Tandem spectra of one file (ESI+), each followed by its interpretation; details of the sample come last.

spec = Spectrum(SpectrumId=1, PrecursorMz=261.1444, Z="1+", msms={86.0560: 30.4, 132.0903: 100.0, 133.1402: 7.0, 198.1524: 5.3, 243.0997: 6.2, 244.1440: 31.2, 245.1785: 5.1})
Likely formula C11H20N2O5 ([M+H]+, ion C11H21N2O5+). Class: Carboxylic acids and derivatives. This scan alone may not settle the call. (p = 0.89). tR 16.9 min. Collision energy 35.
Chance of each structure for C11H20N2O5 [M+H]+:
  gamma-Glutamylleucine, CC(C)CC(NC(=O)CCC(N)C(=O)O)C(=O)O (0.10)
  not listed (0.90)

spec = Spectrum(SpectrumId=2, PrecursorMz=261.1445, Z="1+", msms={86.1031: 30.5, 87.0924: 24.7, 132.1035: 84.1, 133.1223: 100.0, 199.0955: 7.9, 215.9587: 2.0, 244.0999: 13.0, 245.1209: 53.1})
Mass differences fit C5H7NO3 to 132.1035. The ion is C11H21N2O5+. This scan alone may not settle the call. Some main peaks are unassigned, so the spectrum may be mixed. tR 17.0 min. Collision energy 35.

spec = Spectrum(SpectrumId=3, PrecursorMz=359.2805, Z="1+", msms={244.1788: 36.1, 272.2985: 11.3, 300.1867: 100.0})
Best ion formula, uncertain: C21H35N4O+. This scan alone may not settle the call. Some main peaks are unassigned, so the spectrum may be mixed. tR 16.2 min. Collision energy 35.

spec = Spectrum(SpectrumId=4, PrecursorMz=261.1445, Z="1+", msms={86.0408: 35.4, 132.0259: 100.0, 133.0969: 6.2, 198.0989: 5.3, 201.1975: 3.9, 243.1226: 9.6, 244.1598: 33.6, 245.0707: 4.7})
The ion is C11H21N2O5+. This scan alone may not settle the call. Some main peaks are unassigned, so the spectrum may be mixed. tR 16.8 min. Collision energy 35.

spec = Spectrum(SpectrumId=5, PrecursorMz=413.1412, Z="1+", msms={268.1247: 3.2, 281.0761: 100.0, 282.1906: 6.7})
Likely siloxane background ion. This scan alone may not settle the call. (p = 0.93). tR 16.8 min. Collision energy 35.

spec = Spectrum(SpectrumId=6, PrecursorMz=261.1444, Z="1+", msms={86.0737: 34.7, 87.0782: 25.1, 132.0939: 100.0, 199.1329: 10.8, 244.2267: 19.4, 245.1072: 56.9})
Likely formula C11H20N2O5 ([M+H]+, ion C11H21N2O5+). Class: Carboxylic acids and derivatives. This scan alone may not settle the call. (p = 0.89). tR 17.0 min. Collision energy 35.
Chance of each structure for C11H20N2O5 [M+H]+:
  gamma-Glutamylleucine, CC(C)CC(NC(=O)CCC(N)C(=O)O)C(=O)O (0.10)
  not listed (0.90)

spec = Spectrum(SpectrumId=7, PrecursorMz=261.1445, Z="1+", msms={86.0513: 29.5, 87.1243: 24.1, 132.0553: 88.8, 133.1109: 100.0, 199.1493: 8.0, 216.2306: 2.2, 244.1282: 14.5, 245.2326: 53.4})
The ion is C11H21N2O5+. This scan alone may not settle the call. Some main peaks are unassigned, so the spectrum may be mixed. tR 17.0 min. Collision energy 35.

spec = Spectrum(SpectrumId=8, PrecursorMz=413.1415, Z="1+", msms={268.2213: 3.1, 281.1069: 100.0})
Likely siloxane background ion. This scan alone may not settle the call. (p = 0.93). tR 16.8 min. Collision energy 35.

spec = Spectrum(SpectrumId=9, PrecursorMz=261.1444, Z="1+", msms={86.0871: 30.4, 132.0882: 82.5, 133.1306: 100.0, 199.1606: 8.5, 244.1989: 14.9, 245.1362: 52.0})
The ion is C11H21N2O5+. This scan alone may not settle the call. Some main peaks are unassigned, so the spectrum may be mixed. tR 16.9 min. Collision energy 35.

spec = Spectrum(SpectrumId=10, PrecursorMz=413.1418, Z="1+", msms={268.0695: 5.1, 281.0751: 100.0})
Likely siloxane background ion. This scan alone may not settle the call. (p = 0.93). tR 16.9 min. Collision energy 35.

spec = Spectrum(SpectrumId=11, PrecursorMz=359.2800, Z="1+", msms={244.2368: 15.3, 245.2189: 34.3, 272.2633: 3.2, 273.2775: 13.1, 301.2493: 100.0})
Best ion formula, uncertain: C21H35N4O+. This scan alone may not settle the call. (p = 0.70). tR 16.3 min. Collision energy 35.
Chance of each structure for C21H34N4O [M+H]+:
  CC(=NN)C1(O)CCC2C3CCC4=CC(=NN)CCC4(C)C3CCC21C (0.30)
  not listed (0.70)

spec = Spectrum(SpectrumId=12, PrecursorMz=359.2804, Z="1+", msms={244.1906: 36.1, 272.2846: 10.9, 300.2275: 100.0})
Best ion formula, uncertain: C21H35N4O+. This scan alone may not settle the call. Some main peaks are unassigned, so the spectrum may be mixed. tR 16.3 min. Collision energy 35.

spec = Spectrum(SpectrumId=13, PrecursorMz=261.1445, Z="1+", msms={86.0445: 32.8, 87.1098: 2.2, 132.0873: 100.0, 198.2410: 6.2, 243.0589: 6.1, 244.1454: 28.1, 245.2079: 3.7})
The ion is C11H21N2O5+. This scan alone may not settle the call. tR 16.9 min. Collision energy 35.

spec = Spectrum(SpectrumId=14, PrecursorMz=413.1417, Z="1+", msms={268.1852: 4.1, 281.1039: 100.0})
Tentatively N6-Threonylcarbamoyladenosine, CC(O)C(NC(=O)Nc1ncnc2c1ncn2C1OC(CO)C(O)C1O)C(=O)O or a related isomer (C15H20N6O8, [M+H]+). (p = 0.65). tR 16.7 min. Collision energy 35.
Chance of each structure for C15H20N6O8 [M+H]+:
  N6-Threonylcarbamoyladenosine, CC(O)C(NC(=O)Nc1ncnc2c1ncn2C1OC(CO)C(O)C1O)C(=O)O (0.42)
  not listed (0.58)

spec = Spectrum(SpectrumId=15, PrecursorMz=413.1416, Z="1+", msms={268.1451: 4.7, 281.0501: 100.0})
Likely siloxane background ion. (p = 0.95). tR 16.9 min. Collision energy 35.

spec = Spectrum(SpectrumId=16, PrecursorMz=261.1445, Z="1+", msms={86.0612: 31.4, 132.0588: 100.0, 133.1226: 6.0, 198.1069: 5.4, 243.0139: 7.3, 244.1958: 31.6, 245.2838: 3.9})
The ion is C11H21N2O5+. This scan alone may not settle the call. Some main peaks are unassigned, so the spectrum may be mixed. tR 16.9 min. Collision energy 35.

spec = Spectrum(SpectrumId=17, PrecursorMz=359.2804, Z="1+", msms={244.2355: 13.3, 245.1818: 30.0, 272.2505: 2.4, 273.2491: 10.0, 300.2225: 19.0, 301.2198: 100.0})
Best ion formula, uncertain: C21H35N4O+. This scan alone may not settle the call. Some main peaks are unassigned, so the spectrum may be mixed. tR 16.3 min. Collision energy 35.

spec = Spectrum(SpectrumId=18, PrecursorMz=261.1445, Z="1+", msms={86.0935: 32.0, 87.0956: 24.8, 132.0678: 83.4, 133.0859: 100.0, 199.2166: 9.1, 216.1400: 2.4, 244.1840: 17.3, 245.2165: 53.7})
Likely formula C11H20N2O5 ([M+H]+, ion C11H21N2O5+). Class: Carboxylic acids and derivatives. This scan alone may not settle the call. (p = 0.89). tR 16.9 min. Collision energy 35.
Chance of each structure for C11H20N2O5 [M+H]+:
  gamma-Glutamylleucine, CC(C)CC(NC(=O)CCC(N)C(=O)O)C(=O)O (0.10)
  not listed (0.90)

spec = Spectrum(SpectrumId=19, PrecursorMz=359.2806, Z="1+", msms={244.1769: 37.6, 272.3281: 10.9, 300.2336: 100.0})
Best ion formula, uncertain: C21H35N4O+. This scan alone may not settle the call. (p = 0.70). tR 16.2 min. Collision energy 35.
Chance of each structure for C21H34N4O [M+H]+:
  CC(=NN)C1(O)CCC2C3CCC4=CC(=NN)CCC4(C)C3CCC21C (0.30)
  not listed (0.70)

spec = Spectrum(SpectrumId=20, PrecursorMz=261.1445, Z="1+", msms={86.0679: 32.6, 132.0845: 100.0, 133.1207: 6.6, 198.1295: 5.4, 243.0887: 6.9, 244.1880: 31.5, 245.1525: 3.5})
The ion is C11H21N2O5+. This scan alone may not settle the call. Some main peaks are unassigned, so the spectrum may be mixed. tR 17.0 min. Collision energy 35.

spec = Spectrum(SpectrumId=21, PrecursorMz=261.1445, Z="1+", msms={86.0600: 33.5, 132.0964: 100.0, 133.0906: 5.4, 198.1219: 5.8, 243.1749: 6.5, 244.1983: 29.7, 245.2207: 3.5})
The ion is C11H21N2O5+. This scan alone may not settle the call. Some main peaks are unassigned, so the spectrum may be mixed. tR 17.0 min. Collision energy 35.

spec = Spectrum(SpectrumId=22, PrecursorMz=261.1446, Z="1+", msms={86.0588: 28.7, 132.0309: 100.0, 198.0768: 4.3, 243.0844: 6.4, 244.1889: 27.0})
Likely formula C11H20N2O5 ([M+H]+, ion C11H21N2O5+). Class: Carboxylic acids and derivatives. This scan alone may not settle the call. (p = 0.89). tR 17.1 min. Collision energy 35.
Chance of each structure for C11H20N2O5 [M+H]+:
  gamma-Glutamylleucine, CC(C)CC(NC(=O)CCC(N)C(=O)O)C(=O)O (0.10)
  not listed (0.90)

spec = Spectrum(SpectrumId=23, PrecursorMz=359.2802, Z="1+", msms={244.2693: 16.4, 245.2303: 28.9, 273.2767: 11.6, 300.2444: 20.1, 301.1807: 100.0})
Best ion formula, uncertain: C21H35N4O+. This scan alone may not settle the call. Some main peaks are unassigned, so the spectrum may be mixed. tR 16.3 min. Collision energy 35.

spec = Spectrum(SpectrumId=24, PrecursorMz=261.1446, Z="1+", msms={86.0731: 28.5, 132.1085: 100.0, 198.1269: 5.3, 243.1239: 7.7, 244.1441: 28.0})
The ion is C11H21N2O5+. This scan alone may not settle the call. Some main peaks are unassigned, so the spectrum may be mixed. tR 17.1 min. Collision energy 35.

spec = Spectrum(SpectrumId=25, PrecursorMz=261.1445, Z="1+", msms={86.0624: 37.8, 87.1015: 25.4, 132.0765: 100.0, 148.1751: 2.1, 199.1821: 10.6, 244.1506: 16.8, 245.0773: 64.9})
The ion is C11H21N2O5+. This scan alone may not settle the call. Some main peaks are unassigned, so the spectrum may be mixed. tR 16.9 min. Collision energy 35.

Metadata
Listed for the study as a whole: Physcomitrium patens, blank sample
Mass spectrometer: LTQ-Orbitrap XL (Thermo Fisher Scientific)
Run details: strain: Gransden; treatment: 18O treatment; tissue: gametophore; organism: Physcomitrium patens
Dataset: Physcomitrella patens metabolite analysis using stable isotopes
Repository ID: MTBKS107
